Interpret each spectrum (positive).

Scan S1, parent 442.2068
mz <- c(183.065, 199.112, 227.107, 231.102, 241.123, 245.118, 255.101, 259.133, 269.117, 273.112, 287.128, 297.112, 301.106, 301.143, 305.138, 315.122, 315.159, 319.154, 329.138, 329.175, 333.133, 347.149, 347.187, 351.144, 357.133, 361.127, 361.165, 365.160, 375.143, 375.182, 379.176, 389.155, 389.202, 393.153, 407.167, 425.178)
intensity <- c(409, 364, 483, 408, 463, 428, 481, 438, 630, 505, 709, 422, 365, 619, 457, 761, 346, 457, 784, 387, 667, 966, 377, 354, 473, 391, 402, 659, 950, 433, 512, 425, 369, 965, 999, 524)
ann <- c("C9H11O4+", "C14H15O+", "C15H15O2+", "C14H15O3+", "C16H17O2+", "C15H17O3+ loss of C6H15NO6", NA, "C16H19O3+ loss of C5H13NO6", NA, NA, NA, "C18H17O4+ loss of C3H15NO5", NA, "C18H21O4+ loss of C3H11NO5", "C17H21O5+ loss of C4H11NO4", "C18H19O5+ loss of C3H13NO4", "C19H23O4+ loss of C2H9NO5", "C18H23O5+ loss of C3H9NO4", "C19H21O5+ loss of C2H11NO4", "C20H25O4+ loss of CH7NO5", "C18H21O6+ loss of C3H11NO3", "C19H23O6+ loss of C2H9NO3", NA, "C18H23O7+ loss of C3H9NO2", "C20H21O6+ loss of CH11NO3", "C19H21O7+ loss of C2H11NO2", "C20H25O6+ loss of CH7NO3", "C19H25O7+ loss of C2H7NO2", "C20H23O7+ loss of CH9NO2", NA, "C20H27O7+ loss of CH5NO2", NA, NA, "C20H25O8+ loss of CH7NO", NA, NA)
Interpretation: Likely formula C21H28O9 ([M+NH4]+, ion C21H32NO9+). (p = 0.97). Retention 7.2 min.

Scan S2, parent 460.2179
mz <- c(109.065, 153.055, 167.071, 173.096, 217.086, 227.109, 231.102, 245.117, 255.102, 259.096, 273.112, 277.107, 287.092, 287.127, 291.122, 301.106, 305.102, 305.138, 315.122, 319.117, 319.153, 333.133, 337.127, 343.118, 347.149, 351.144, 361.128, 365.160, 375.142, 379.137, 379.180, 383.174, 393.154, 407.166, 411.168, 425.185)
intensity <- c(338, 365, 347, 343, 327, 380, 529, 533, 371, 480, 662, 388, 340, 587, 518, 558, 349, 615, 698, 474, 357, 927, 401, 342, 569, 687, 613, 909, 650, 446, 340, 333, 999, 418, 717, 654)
ann <- c("C7H9O+", "C8H9O3+", "C9H11O3+", "C12H13O+", "C13H13O3+", NA, "C14H15O3+", "C15H17O3+", NA, NA, NA, NA, NA, NA, NA, NA, NA, NA, "C18H19O5+ loss of C3H15NO5", NA, "C18H23O5+ loss of C3H11NO5", "C18H21O6+ loss of C3H13NO4", NA, "C19H19O6+ loss of C2H15NO4", "C19H23O6+ loss of C2H11NO4", "C18H23O7+ loss of C3H11NO3", "C19H21O7+ loss of C2H13NO3", "C19H25O7+ loss of C2H9NO3", NA, NA, NA, NA, "C20H25O8+ loss of CH9NO2", NA, NA, NA)
Interpretation: Likely formula C21H30O10 ([M+NH4]+, ion C21H34NO10+). (p = 0.87). Retention 7.2 min.

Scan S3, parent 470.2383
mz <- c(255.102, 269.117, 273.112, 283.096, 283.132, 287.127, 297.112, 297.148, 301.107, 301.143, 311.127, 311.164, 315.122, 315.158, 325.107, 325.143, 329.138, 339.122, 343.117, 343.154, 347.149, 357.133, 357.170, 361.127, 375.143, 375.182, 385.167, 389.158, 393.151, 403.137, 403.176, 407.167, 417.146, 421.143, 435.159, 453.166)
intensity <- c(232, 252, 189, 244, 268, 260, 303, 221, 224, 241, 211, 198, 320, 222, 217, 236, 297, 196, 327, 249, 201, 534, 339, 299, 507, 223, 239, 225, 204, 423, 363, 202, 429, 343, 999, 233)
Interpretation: Likely formula C23H32O9 ([M+NH4]+, ion C23H36NO9+). Much of the strong signal is not assigned to this ion. Retention 6.9 min.

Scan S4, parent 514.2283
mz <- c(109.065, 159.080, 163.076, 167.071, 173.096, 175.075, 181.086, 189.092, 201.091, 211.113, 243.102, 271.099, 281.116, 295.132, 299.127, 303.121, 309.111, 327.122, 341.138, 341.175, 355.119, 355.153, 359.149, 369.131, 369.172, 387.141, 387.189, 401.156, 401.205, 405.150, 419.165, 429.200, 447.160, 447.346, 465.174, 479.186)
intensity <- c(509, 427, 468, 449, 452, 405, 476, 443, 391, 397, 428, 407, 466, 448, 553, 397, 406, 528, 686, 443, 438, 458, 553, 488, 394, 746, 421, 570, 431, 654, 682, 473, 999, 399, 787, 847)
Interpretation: Ion formula C24H36NO11+; adduct and structure open. This scan alone may not settle the call. Retention 7.4 min.

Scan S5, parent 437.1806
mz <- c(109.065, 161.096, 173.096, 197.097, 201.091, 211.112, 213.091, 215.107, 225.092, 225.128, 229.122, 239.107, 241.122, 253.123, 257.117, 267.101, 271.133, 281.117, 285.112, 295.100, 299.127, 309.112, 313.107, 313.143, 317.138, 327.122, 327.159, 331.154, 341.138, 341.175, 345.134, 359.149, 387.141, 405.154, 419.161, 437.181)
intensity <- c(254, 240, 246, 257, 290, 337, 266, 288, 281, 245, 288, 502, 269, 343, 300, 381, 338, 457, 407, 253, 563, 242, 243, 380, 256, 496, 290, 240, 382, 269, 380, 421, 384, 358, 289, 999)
ann <- c("C7H9O+", "C11H13O+", "C12H13O+", "C14H13O+", "C13H13O2+", "C15H15O+", "C14H13O2+", "C14H15O2+", NA, "C16H17O+", "C15H17O2+", "C16H15O2+ loss of C6H14O7", "C16H17O2+ loss of C6H12O7", "C17H17O2+ loss of C5H12O7", "C16H17O3+ loss of C6H12O6", NA, "C17H19O3+ loss of C5H10O6", NA, "C17H17O4+ loss of C5H12O5", NA, "C18H19O4+ loss of C4H10O5", "C19H17O4+ loss of C3H12O5", NA, "C19H21O4+ loss of C3H8O5", "C18H21O5+ loss of C4H8O4", "C19H19O5+ loss of C3H10O4", "C20H23O4+ loss of C2H6O5", "C19H23O5+ loss of C3H6O4", "C20H21O5+ loss of C2H8O4", "C21H25O4+ loss of CH4O5", "C19H21O6+ loss of C3H8O3", "C20H23O6+ loss of C2H6O3", NA, "C21H25O8+ loss of CH4O", NA, "C22H29O9+ (precursor)")
Interpretation: Tentative composition C22H29O9+. (p = 0.81). Retention 7.1 min.

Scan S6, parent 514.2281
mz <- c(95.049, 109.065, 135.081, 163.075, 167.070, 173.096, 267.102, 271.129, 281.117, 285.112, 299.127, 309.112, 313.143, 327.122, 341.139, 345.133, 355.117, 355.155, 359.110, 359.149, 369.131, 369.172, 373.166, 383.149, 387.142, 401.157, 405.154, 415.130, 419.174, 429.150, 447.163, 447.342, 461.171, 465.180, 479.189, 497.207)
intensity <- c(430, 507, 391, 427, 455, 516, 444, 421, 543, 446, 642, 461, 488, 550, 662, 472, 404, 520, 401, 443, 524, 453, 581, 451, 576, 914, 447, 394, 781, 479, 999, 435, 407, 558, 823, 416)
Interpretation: Tentative composition C24H36NO11+. Retention 6.8 min.

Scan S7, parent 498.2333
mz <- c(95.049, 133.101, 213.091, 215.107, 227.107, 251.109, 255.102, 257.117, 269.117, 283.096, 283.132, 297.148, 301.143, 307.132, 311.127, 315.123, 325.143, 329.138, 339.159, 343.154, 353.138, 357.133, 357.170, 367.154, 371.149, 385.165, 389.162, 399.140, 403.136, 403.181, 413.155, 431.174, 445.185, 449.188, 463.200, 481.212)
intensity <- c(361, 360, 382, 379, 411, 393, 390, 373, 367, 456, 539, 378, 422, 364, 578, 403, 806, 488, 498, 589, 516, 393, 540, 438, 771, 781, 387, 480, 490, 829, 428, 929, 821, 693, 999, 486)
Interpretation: Tentative composition C24H36NO10+. This scan alone may not settle the call. Retention 7.0 min.

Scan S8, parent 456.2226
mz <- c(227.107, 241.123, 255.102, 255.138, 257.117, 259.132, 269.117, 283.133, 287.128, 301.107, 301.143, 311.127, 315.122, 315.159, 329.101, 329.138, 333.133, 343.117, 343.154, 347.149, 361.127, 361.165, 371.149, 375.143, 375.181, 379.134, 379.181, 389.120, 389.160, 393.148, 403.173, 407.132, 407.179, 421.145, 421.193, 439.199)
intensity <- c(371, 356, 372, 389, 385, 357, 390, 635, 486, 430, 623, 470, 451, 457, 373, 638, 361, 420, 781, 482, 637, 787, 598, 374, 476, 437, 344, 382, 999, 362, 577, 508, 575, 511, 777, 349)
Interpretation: Ion formula C22H34NO9+; adduct and structure open. Retention 6.8 min.

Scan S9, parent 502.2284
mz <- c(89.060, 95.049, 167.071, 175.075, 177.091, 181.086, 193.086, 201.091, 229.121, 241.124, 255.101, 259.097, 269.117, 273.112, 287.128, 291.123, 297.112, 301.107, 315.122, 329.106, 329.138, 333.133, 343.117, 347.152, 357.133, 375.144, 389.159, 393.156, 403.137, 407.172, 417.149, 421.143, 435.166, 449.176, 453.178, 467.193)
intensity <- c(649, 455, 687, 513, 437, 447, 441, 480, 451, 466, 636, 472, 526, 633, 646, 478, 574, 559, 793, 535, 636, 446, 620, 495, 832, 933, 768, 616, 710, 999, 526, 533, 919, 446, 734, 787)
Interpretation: Reads as calcium adduct ion (CaC18H39N4O8Na+). (p = 0.50). Retention 7.1 min.

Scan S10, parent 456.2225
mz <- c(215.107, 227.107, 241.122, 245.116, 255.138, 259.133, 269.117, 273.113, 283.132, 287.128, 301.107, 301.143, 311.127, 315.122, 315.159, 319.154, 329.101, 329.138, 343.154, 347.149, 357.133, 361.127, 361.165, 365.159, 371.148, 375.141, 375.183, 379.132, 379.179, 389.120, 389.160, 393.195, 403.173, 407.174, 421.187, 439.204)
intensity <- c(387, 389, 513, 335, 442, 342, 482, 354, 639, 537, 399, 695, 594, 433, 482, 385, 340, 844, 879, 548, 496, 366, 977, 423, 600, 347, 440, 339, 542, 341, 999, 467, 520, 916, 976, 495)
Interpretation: Likely formula C22H30O9 ([M+NH4]+, ion C22H34NO9+). Retention 7.3 min.

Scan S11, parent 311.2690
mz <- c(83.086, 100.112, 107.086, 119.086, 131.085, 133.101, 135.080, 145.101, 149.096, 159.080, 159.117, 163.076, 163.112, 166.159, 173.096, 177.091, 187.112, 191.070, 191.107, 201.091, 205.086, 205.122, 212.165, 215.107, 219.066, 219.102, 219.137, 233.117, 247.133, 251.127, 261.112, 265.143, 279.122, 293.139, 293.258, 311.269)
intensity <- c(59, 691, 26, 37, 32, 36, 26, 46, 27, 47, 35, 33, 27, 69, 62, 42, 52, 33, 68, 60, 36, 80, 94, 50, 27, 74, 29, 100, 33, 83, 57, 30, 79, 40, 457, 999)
ann <- c("C6H11+", "C6H14N+", NA, "C9H11+ loss of C9H24N2O2", "C10H11+ loss of C8H24N2O2", "C10H13+ loss of C8H22N2O2", NA, "C11H13+ loss of C7H22N2O2", NA, "C11H11O+ loss of C7H24N2O", "C12H15+ loss of C6H20N2O2", "C10H11O2+ loss of C8H24N2", NA, "C11H20N+ loss of C7H15NO2", NA, NA, NA, NA, NA, NA, NA, NA, "C12H22NO2+ loss of C6H13N", NA, NA, NA, NA, NA, NA, NA, NA, NA, NA, NA, "C18H33N2O+ loss of H2O", "C18H35N2O2+ (precursor)")
Interpretation: Tentative composition C18H35N2O2+. (p = 0.56). Retention 7.1 min.

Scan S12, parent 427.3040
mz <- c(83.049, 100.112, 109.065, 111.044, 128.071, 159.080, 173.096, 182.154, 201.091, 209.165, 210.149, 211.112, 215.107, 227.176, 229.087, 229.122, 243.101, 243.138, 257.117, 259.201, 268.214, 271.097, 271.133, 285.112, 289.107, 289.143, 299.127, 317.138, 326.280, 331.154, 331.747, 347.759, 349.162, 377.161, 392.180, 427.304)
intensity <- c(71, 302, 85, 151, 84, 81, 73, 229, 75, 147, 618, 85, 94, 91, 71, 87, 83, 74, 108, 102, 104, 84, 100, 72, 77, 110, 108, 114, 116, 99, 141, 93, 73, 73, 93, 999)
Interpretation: Small ions: 128.071 C6H10NO2+, 111.044 C6H7O2+, 109.065 C7H9O+, 100.112 C6H14N+, 83.049 C5H7O+. Retention 6.9 min.

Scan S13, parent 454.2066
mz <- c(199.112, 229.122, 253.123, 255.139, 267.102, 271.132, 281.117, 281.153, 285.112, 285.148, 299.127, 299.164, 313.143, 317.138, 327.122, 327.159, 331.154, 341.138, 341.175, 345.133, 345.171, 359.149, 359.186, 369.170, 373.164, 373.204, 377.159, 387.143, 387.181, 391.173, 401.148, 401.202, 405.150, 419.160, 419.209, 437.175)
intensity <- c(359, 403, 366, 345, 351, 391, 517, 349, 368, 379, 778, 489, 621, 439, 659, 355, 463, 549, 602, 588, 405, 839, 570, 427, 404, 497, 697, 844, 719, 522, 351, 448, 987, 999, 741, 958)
ann <- c("C14H15O+", "C15H17O2+", NA, "C17H19O2+ loss of C5H13NO7", NA, "C17H19O3+ loss of C5H13NO6", NA, "C19H21O2+ loss of C3H11NO7", NA, "C18H21O3+ loss of C4H11NO6", NA, "C19H23O3+ loss of C3H9NO6", "C19H21O4+ loss of C3H11NO5", "C18H21O5+ loss of C4H11NO4", "C19H19O5+ loss of C3H13NO4", "C20H23O4+ loss of C2H9NO5", "C19H23O5+ loss of C3H9NO4", "C20H21O5+ loss of C2H11NO4", "C21H25O4+ loss of CH7NO5", "C19H21O6+ loss of C3H11NO3", "C20H25O5+ loss of C2H7NO4", "C20H23O6+ loss of C2H9NO3", "C21H27O5+ loss of CH5NO4", NA, "C21H25O6+ loss of CH7NO3", NA, "C20H25O7+ loss of C2H7NO2", "C21H23O7+ loss of CH9NO2", NA, NA, NA, NA, NA, NA, NA, NA)
Interpretation: Likely formula C22H28O9 ([M+NH4]+, ion C22H32NO9+). (p = 0.96). Retention 7.4 min.

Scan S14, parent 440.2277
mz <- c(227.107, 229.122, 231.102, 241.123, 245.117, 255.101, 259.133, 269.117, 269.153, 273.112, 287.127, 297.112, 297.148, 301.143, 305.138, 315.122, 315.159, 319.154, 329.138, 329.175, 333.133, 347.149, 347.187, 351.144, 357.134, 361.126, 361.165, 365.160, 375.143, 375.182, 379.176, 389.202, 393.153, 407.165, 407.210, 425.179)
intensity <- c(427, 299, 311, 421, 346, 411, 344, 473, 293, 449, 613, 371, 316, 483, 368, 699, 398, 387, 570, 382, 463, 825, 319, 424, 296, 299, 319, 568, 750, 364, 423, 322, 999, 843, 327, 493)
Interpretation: Likely formula C22H30O8 ([M+NH4]+, ion C22H34NO8+). Retention 7.4 min.

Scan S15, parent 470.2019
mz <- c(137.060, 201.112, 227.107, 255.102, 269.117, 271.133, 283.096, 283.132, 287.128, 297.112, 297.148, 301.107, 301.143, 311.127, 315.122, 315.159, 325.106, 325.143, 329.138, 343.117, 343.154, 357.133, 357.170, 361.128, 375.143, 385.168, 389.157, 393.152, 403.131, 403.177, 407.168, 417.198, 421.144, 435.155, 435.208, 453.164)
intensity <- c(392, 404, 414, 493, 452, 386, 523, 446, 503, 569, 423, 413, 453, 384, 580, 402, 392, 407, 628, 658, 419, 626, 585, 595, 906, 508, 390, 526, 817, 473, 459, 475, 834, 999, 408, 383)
ann <- c("C8H9O2+", "C10H17O4+", "C15H15O2+", "C16H15O3+", NA, "C17H19O3+ loss of C5H13NO7", NA, NA, "C17H19O4+ loss of C5H13NO6", NA, "C19H21O3+ loss of C3H11NO7", NA, "C18H21O4+ loss of C4H11NO6", "C19H19O4+ loss of C3H13NO6", NA, "C19H23O4+ loss of C3H9NO6", "C19H17O5+ loss of C3H15NO5", "C20H21O4+ loss of C2H11NO6", "C19H21O5+ loss of C3H11NO5", "C19H19O6+ loss of C3H13NO4", "C20H23O5+ loss of C2H9NO5", "C20H21O6+ loss of C2H11NO4", "C21H25O5+ loss of CH7NO5", "C19H21O7+ loss of C3H11NO3", "C20H23O7+ loss of C2H9NO3", NA, NA, NA, NA, NA, NA, NA, NA, NA, NA, NA)
Interpretation: Likely formula C22H28O10 ([M+NH4]+, ion C22H32NO10+). (p = 0.97). Retention 6.9 min.

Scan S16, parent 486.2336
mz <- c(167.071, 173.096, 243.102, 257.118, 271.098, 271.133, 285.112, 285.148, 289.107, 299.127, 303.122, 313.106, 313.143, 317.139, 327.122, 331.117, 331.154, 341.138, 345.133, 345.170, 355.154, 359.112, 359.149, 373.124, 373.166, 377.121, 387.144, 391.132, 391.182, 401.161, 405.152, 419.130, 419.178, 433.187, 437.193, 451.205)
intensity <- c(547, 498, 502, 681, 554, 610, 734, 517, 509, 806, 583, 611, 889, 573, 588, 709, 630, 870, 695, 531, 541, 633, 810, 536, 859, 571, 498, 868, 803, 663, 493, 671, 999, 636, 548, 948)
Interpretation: Ion formula C23H36NO10+; adduct and structure open. Much of the strong signal is not assigned to this ion. Retention 6.8 min.

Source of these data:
Source given for the study: environmental samples
MS platform: Q Exactive
Study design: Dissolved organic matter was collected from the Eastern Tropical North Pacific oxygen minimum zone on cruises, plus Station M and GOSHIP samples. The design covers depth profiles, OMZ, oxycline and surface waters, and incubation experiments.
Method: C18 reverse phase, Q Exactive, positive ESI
Extract: solid phase extraction (PPL), methanol
Material: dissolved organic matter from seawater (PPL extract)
Project: Lab ETNP 2017 and 2018
Keywords: DOM, marine metabolomes
